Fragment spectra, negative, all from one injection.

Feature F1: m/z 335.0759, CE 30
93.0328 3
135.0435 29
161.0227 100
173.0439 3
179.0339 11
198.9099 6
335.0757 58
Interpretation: Ion formula probably C16H15O8-. Likely class: Cinnamic acids and derivatives. Retention 1.8 min.
Annotated peaks: 135.0435 C8H7O2-; 161.0227 C9H5O3- loss of C7H10O5; 179.0339 C9H7O4- loss of C7H8O4; 335.0757 C16H15O8- (precursor)

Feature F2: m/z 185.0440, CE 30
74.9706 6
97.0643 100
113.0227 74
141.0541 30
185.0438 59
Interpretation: Likely formula C8H10O5 ([M-H]-, ion C8H9O5-). Retention 1.8 min.
Annotated peaks: 97.0643 C6H9O- loss of C2O4; 113.0227 C5H5O3- loss of C3H4O2; 141.0541 C7H9O3- loss of CO2; 185.0438 C8H9O5- (precursor)
Chance of each structure for C8H10O5 [M-H]-: 3-(2,6-dioxooxan-3-yl)propanoic acid, O=C(O)CCC1CCC(=O)OC1=O: 0.09; 7-oxabicyclo[4.1.0]heptane-1,6-dicarboxylic acid, O=C(O)C12CCCCC1(C(=O)O)O2: 0.04; something else: 0.87

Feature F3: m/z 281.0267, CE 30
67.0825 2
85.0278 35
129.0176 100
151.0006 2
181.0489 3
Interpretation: Ion formula probably C10H10NaO8-. This ion alone may not settle the call. Retention 1.8 min.
Annotated peaks: 85.0278 C4H5O2- loss of C6H5NaO6; 129.0176 C5H5O4- loss of C5H5NaO4

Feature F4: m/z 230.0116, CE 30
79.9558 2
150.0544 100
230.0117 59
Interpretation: Tentatively Paracetamol sulfate, CC(=O)Nc1ccc(OS(=O)(=O)O)cc1 or a related isomer (C8H9NO5S, [M-H]-). Likely class: Organic sulfuric acids and derivatives. Retention 1.8 min.
Annotated peaks: 150.0544 C8H8NO2- loss of SO3; 230.0117 C8H8NO5S- (precursor)
Chance of each structure for C8H9NO5S [M-H]-: Paracetamol sulfate, CC(=O)Nc1ccc(OS(=O)(=O)O)cc1: 0.48; something else: 0.52

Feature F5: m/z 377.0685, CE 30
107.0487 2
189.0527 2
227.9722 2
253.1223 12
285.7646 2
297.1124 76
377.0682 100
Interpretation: Likely formula C18H18O7S ([M-H]-, ion C18H17O7S-). Retention 1.8 min.

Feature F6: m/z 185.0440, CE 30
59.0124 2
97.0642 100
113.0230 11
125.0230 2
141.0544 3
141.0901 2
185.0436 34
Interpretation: Likely formula C8H10O5 ([M-H]-, ion C8H9O5-). Retention 1.8 min.
Annotated peaks: 97.0642 C6H9O- loss of C2O4; 113.0230 C5H5O3- loss of C3H4O2; 185.0436 C8H9O5- (precursor)
Chance of each structure for C8H10O5 [M-H]-: 3-(2,6-dioxooxan-3-yl)propanoic acid, O=C(O)CCC1CCC(=O)OC1=O: 0.09; 7-oxabicyclo[4.1.0]heptane-1,6-dicarboxylic acid, O=C(O)C12CCCCC1(C(=O)O)O2: 0.04; something else: 0.87

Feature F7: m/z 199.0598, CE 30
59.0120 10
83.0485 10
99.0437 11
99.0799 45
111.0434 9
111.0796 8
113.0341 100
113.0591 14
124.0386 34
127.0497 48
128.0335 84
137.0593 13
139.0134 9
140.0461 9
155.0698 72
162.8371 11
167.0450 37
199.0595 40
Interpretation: Ion formula probably C9H11O5-. This scan alone may not settle the call. Much of the strong signal is not assigned to this ion. Retention 1.9 min.

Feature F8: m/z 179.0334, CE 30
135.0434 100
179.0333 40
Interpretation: Likely formula C9H8O4 ([M-H]-, ion C9H7O4-). This scan alone may not settle the call. Retention 1.9 min.
Annotated peaks: 135.0434 C8H7O2- loss of CO2; 179.0333 C9H7O4- (precursor)
Chance of each structure for C9H8O4 [M-H]-: Caffeic acid, O=C(O)C=Cc1ccc(O)c(O)c1: 0.28; 2,3-Dihydroxycinnamic acid, O=C(O)C=Cc1cccc(O)c1O: 0.04; COC(=O)c1ccc(C(=O)O)cc1: 0.03; something else: 0.65

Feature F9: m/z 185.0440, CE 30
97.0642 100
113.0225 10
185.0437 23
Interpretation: Likely formula C8H10O5 ([M-H]-, ion C8H9O5-). Retention 1.9 min.
Annotated peaks: 97.0642 C6H9O- loss of C2O4; 113.0225 C5H5O3- loss of C3H4O2; 185.0437 C8H9O5- (precursor)
Chance of each structure for C8H10O5 [M-H]-: 3-(2,6-dioxooxan-3-yl)propanoic acid, O=C(O)CCC1CCC(=O)OC1=O: 0.09; 7-oxabicyclo[4.1.0]heptane-1,6-dicarboxylic acid, O=C(O)C12CCCCC1(C(=O)O)O2: 0.04; something else: 0.87

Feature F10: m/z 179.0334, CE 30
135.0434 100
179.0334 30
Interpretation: Likely formula C9H8O4 ([M-H]-, ion C9H7O4-). This scan alone may not settle the call. Retention 1.9 min.
Annotated peaks: 135.0434 C8H7O2- loss of CO2; 179.0334 C9H7O4- (precursor)
Chance of each structure for C9H8O4 [M-H]-: Caffeic acid, O=C(O)C=Cc1ccc(O)c(O)c1: 0.28; 2,3-Dihydroxycinnamic acid, O=C(O)C=Cc1cccc(O)c1O: 0.04; COC(=O)c1ccc(C(=O)O)cc1: 0.03; something else: 0.65

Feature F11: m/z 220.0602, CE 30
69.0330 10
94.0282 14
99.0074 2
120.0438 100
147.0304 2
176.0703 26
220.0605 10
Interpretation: Ion formula probably C11H10NO4-. Retention 1.9 min.
Annotated peaks: 69.0330 C4H5O- loss of C7H5NO3; 94.0282 C5H4NO- loss of C6H6O3; 120.0438 C7H6NO- loss of C4H4O3; 176.0703 C10H10NO2- loss of CO2; 220.0605 C11H10NO4- (precursor)

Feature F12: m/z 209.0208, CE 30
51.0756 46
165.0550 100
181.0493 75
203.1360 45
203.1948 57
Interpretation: Ion formula probably C7H10ClO5-. This ion alone may not settle the call. Retention 2.0 min.

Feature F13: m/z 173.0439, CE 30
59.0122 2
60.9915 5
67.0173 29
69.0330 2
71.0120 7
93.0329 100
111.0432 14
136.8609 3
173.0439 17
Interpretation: Tentatively shikimic acid, O=C(O)C1=CC(O)C(O)C(O)C1 (C7H10O5, [M-H]-). Retention 2.0 min.
Annotated peaks: 60.9915 CHO3- loss of C6H8O2; 67.0173 C4H3O- loss of C3H6O4; 93.0329 C6H5O- loss of CH4O4; 111.0432 C6H7O2- loss of CH2O3; 173.0439 C7H9O5- (precursor)
Chance of each structure for C7H10O5 [M-H]-: shikimic acid, O=C(O)C1=CC(O)C(O)C(O)C1: 0.54; 4,5,6-trihydroxycyclohex-2-ene-1-carboxylic acid, O=C(O)C1C=CC(O)C(O)C1O: 0.08; something else: 0.38

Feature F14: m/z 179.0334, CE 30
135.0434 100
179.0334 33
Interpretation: Likely formula C9H8O4 ([M-H]-, ion C9H7O4-). This scan alone may not settle the call. Retention 2.0 min.
Annotated peaks: 135.0434 C8H7O2- loss of CO2; 179.0334 C9H7O4- (precursor)
Chance of each structure for C9H8O4 [M-H]-: Caffeic acid, O=C(O)C=Cc1ccc(O)c(O)c1: 0.28; 2,3-Dihydroxycinnamic acid, O=C(O)C=Cc1cccc(O)c1O: 0.04; COC(=O)c1ccc(C(=O)O)cc1: 0.03; something else: 0.65

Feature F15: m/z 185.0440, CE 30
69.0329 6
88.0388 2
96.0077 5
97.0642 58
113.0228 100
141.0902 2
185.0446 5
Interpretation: Likely formula C8H10O5 ([M-H]-, ion C8H9O5-). Retention 2.0 min.
Annotated peaks: 69.0329 C4H5O- loss of C4H4O4; 97.0642 C6H9O- loss of C2O4; 113.0228 C5H5O3- loss of C3H4O2; 185.0446 C8H9O5- (precursor)
Chance of each structure for C8H10O5 [M-H]-: 3-(2,6-dioxooxan-3-yl)propanoic acid, O=C(O)CCC1CCC(=O)OC1=O: 0.16; something else: 0.84

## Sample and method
Organism or sample type: Homo sapiens
Mass spectrometer: Thermo Q Exactive Plus Orbitrap
Material: jejunum lumen supernatant
Time: time point 14
Method: HILIC, negative mode
Sample metadata: factor: Time point 14
Study: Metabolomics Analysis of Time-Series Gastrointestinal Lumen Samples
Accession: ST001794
